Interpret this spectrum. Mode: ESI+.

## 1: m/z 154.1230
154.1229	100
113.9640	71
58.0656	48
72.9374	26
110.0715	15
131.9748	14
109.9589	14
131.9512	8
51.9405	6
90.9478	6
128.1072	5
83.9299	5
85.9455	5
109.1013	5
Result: Ion formula C9H16NO+; adduct and structure open. Retention time: 118 s.

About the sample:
Sample origin: Homo sapiens
MS platform: Q Exactive
Study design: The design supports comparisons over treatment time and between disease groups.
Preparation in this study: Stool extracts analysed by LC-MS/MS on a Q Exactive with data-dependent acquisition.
Run details: clinical group: Crohn's disease; material: feces; time: week 2
Project: Untargeted Metabolomics Samples UCSD
Tags: untargeted metabolomics, LCMS
